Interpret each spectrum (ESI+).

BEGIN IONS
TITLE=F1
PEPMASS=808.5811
86.0964 55 C5H12N+
95.0856 7 C7H11+
124.9999 17
146.9817 42 C2H5NaO4P+
184.0733 100
185.0768 10
303.7620 7
625.5151 51
749.5071 48 C41H75NaO8P+ loss of C3H9N
808.5814 57 C44H84NNaO8P+ precursor
END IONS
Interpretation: Ion formula probably C44H84NNaO8P+. Likely class: Glycerophospholipids. Confidence 0.81. RT = 757 s CE 40.

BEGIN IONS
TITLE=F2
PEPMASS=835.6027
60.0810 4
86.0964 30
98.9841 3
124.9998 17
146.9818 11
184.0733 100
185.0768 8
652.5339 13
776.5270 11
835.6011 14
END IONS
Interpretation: Lipid PC 40:6 (C48H84NO8P, [M+H]+); chains and positions are not fixed. The selected precursor is its M+1 isotope peak. Confidence 0.92. RT = 758 s CE 40.

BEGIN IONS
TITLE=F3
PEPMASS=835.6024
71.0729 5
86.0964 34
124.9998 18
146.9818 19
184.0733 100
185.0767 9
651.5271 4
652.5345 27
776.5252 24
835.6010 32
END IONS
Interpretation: Lipid PC 40:6 (C48H84NO8P, [M+H]+); chains and positions are not fixed. The selected precursor is its M+1 isotope peak. Confidence 0.92. RT = 763 s CE 40.

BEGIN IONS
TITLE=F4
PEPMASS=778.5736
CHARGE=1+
67.0543 20 C5H7+
79.0542 18 C6H7+
81.0699 22 C6H9+
91.0542 16 C7H7+
93.0699 14 C7H9+
95.0855 11 C7H11+
184.0735 12
303.7529 21
387.2884 100 C25H39O3+
392.2933 22
END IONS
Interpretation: C45H81NO7P+; most likely C45H80NO7P as [M+H]+. No structure assigned. A better scan would help confirm this. Confidence 0.89. RT = 763 s CE 40.

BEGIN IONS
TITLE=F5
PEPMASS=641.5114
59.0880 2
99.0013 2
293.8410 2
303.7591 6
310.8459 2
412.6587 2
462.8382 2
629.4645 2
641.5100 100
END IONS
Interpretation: Reads as inorganic or metal-containing ion. Confidence 0.65. RT = 765 s CE 40.

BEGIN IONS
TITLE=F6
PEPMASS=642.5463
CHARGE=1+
67.0543 26 C5H7+
79.0543 27 C6H7+
91.0543 32 C7H7+
226.8932 25
303.7580 22
308.8072 32
326.8178 21
336.8017 18
350.8181 20
385.2729 100 C25H37O3+
END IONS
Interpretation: Ion formula probably C41H72NO4+. This ion alone may not settle the call. Confidence 0.65. RT = 768 s CE 40.

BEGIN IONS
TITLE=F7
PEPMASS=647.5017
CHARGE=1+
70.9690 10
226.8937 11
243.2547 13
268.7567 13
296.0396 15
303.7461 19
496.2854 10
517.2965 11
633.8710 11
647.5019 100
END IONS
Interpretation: Ion formula probably C41H68NaO4+. This ion alone may not settle the call. RT = 768 s CE 40.

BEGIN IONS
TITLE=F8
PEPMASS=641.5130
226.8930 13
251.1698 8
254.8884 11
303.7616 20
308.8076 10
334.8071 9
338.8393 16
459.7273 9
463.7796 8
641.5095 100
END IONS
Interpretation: Reads as inorganic or metal-containing ion. Confidence 0.65. RT = 770 s CE 40.

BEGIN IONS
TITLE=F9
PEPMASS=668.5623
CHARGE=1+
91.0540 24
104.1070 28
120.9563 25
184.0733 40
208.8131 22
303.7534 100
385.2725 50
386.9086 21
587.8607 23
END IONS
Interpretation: Fragments with one fitting formula: 104.1070 C5H14NO+, 91.0540 C7H7+. Formula: undetermined. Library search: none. RT = 773 s CE 40.

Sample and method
Source: Homo sapiens
Mass spectrometer: Thermo Q Exactive HF-X Orbitrap
Material: monocytes (cultured cells)
Method: reversed phase C18, positive mode
Treatment: beta-glucan
Sample metadata: sample source: Cultured cells; chromatography: Reversed phase; ACQUITY UPLC BEH C18 (100 x 2.1mm,1.7um)
Title: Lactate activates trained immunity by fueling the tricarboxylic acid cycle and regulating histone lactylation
